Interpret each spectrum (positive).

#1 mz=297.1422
297.1423 100 C12H22N2NaO5+ (precursor)
279.1314 32 C12H20N2NaO4+ loss of H2O
252.1205 31 C11H19NNaO4+ loss of CH3NO
168.0995 15 C7H15NNaO2+
279.1714 12
152.0316 9 C5H7NNaO3+
280.1156 8 C12H19NNaO5+ loss of NH3
279.2064 8
145.1006 5 C11H13+
261.1595 5
237.1584 5
219.1016 5
177.1274 5
107.0854 4 C8H11+
195.1379 4
93.0697 4 C7H9+
247.1062 4
109.0646 4 C7H9O+
131.0853 4 C10H11+
149.0964 4 C10H13O+
135.0803 4 C9H11O+
151.0754 4 C9H11O2+
117.0544 4 C5H9O3+
251.1760 4
152.0703 4 C8H10NO2+
70.0648 4 C4H8N+
237.1125 4
255.8816 4
269.1841 3
109.1006 3 C8H13+
123.0798 3 C8H11O+
159.0801 3 C11H11O+
261.1962 3
175.8200 3
265.2202 3
57.0699 3 C4H9+
Best ion formula, uncertain: C12H22N2NaO5+. Confidence 0.60. Observed at 207 s.

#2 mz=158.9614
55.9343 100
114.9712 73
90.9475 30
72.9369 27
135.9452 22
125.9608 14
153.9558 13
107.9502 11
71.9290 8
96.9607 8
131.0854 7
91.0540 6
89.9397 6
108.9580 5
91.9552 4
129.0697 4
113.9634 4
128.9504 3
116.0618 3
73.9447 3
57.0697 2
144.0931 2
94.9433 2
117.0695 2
Reads as inorganic or metal-containing ion. Confidence 0.80. Observed at 210 s.

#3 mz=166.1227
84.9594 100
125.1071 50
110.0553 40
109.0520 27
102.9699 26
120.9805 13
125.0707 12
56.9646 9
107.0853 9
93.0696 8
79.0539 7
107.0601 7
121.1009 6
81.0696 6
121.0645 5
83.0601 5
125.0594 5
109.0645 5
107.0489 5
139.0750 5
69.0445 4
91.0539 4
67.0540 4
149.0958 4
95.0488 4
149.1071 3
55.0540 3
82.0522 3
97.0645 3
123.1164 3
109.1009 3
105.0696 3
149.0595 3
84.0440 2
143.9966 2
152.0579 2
Best ion formula, uncertain: C10H16NO+. Much of the strong signal is not assigned to this ion. Observed at 220 s.

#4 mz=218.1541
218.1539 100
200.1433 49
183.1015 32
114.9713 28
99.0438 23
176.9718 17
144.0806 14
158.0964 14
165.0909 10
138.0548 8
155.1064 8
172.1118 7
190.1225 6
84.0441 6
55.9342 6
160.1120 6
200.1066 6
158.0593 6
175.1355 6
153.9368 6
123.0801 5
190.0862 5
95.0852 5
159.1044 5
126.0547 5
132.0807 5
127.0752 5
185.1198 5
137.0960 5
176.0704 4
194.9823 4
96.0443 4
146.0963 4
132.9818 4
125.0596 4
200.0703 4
Composition C14H20NO+; not identified further. Observed at 206 s.

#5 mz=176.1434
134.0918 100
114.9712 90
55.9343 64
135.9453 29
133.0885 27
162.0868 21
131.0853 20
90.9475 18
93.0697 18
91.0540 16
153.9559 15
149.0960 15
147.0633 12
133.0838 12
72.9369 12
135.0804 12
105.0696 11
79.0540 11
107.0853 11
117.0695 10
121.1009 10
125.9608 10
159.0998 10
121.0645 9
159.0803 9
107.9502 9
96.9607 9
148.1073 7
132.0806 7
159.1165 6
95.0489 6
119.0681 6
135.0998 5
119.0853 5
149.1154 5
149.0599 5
Best ion formula, uncertain: C12H18N+. Much of the strong signal is not assigned to this ion. Observed at 203 s.

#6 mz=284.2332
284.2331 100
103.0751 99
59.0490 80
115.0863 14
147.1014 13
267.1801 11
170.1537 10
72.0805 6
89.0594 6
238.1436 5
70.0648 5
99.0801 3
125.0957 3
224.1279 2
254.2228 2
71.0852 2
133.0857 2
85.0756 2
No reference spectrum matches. Ranked ion formulas (unconfirmed): C15H30N3O2+, score 0.36. Low-mass fragments fit 170.1537 C10H20NO+, 115.0863 C5H11N2O+, 103.0751 C5H11O2+, 89.0594 C4H9O2+, 72.0805 C4H10N+, 59.0490 C3H7O+. Observed at 216 s.

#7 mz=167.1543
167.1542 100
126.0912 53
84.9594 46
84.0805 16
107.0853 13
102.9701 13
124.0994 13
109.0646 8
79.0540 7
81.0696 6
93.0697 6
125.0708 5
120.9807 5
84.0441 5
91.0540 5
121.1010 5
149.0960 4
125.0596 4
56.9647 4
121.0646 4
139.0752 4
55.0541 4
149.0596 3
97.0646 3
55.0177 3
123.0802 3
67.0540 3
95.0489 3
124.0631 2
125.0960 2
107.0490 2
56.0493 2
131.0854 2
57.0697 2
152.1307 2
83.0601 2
Best ion formula, uncertain: C10H19N2+. This spectrum alone may not be enough to confirm it. Observed at 213 s.

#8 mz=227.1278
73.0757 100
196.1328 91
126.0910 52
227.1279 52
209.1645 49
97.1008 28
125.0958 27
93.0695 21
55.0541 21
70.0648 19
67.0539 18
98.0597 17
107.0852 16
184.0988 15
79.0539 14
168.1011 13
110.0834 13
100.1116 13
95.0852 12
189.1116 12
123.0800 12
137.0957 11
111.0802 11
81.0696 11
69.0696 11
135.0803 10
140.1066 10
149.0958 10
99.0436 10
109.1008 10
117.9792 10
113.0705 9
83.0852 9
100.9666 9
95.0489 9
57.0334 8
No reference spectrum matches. No confident formula. Losses from the precursor: C5H8O4 to 95.0852, C6H10O4 to 81.0696. Low-mass fragments fit 149.0958 C10H13O+, 137.0957 C9H13O+, 135.0803 C9H11O+, 125.0958 C8H13O+, 123.0800 C8H11O+, 111.0802 C7H11O+, 109.1008 C8H13+, 107.0852 C8H11+, 99.0436 C5H7O2+, 97.1008 C7H13+, 95.0852 C7H11+, 95.0489 C6H7O+, 93.0695 C7H9+, 83.0852 C6H11+, 81.0696 C6H9+, 79.0539 C6H7+, 73.0757 C3H9N2+, 70.0648 C4H8N+, 69.0696 C5H9+, 67.0539 C5H7+, 57.0334 C3H5O+, 55.0541 C4H7+. Possible markers: 70.0648 (proline immonium). Observed at 224 s.

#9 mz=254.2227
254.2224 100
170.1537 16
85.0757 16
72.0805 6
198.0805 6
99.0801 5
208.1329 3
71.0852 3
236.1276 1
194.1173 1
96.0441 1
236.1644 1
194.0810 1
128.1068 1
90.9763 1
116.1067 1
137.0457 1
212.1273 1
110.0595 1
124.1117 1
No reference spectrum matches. Ranked ion formulas (unconfirmed): C14H28N3O+, score 0.68. Assuming C14H28N3O+: main product ions: 170.1537 C10H20NO+, 128.1068 C7H14NO+, 116.1067 C6H14NO+, 99.0801 C6H11O+, 96.0441 C5H6NO+, 85.0757 C4H9N2+, 72.0805 C4H10N+, 71.0852 C5H11+. Observed at 215 s.

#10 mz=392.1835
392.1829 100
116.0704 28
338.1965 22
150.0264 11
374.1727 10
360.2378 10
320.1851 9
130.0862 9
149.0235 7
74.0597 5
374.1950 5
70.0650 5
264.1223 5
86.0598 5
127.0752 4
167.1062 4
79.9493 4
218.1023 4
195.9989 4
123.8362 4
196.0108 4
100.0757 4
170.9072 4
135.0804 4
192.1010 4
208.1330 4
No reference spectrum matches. No confident formula. Losses from the precursor: H2O to 374.1727. Low-mass fragments fit 167.1062 C10H15O2+, 135.0804 C9H11O+, 130.0862 C6H12NO2+, 127.0752 C7H11O2+, 116.0704 C5H10NO2+, 100.0757 C5H10NO+, 86.0598 C4H8NO+, 74.0597 C3H8NO+, 70.0650 C4H8N+. Possible markers: 70.0650 (proline immonium). Observed at 219 s.

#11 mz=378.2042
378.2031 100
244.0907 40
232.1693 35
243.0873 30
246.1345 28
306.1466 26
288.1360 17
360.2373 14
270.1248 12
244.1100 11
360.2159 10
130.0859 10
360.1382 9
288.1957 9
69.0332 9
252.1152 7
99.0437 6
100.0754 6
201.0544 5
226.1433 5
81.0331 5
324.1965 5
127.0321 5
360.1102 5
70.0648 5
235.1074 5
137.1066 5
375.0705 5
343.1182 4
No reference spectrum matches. No confident formula. Low-mass fragments fit 137.1066 C8H13N2+, 130.0859 C6H12NO2+, 100.0754 C5H10NO+, 99.0437 C5H7O2+, 81.0331 C5H5O+, 70.0648 C4H8N+, 69.0332 C4H5O+. Observed at 204 s.

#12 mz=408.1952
364.2047 100 C19H30N3O2S+ loss of CO2
305.1314 73 C16H21N2O2S+
408.1945 31 C20H30N3O4S+ (precursor)
167.0888 15 C10H15S+
321.1263 10 C16H21N2O3S+ loss of C4H9NO
127.0323 4
349.1213 3
Best ion formula, uncertain: C20H30N3O4S+. Confidence 0.85. Observed at 215 s.

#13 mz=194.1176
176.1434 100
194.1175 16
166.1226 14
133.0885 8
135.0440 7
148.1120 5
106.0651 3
C11H16NO2+; most likely C11H15NO2 as [M+H]+. No structure assigned. Much of the strong signal is not assigned to this ion. Observed at 223 s.

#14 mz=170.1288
112.0755 100 C6H10NO+ loss of C2H6N2
84.0805 36 C5H10N+ loss of C3H6N2O
100.1118 6 C6H14N+ loss of C2H2N2O
57.0698 4 C4H9+
69.0697 3
114.9712 3
C8H16N3O+; most likely C8H15N3O as [M+H]+. No structure assigned. Confidence 0.75. Observed at 211 s.

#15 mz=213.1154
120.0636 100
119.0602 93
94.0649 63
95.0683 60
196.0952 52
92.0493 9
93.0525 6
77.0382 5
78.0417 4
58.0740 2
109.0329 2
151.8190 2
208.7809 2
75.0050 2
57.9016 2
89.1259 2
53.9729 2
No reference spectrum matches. No confident formula. Low-mass fragments fit 94.0649 C6H8N+, 92.0493 C6H6N+. Observed at 215 s.

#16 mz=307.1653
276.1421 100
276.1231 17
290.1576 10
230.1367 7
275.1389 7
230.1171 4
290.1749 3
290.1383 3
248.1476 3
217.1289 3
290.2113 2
Best ion formula, uncertain: C16H23N2O4+. Much of the strong signal is not assigned to this ion. Observed at 212 s.

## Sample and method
Acquired on: Orbitrap Fusion Lumos
Study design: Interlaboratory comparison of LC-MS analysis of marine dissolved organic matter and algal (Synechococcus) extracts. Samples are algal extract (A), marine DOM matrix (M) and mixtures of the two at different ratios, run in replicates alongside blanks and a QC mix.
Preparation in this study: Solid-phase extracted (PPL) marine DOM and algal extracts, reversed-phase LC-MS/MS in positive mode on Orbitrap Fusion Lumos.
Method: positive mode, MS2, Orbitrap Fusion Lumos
Material: algal extract
Data set: DOM LCMS-Interlab Study 2021 Lab5, version 2
Repository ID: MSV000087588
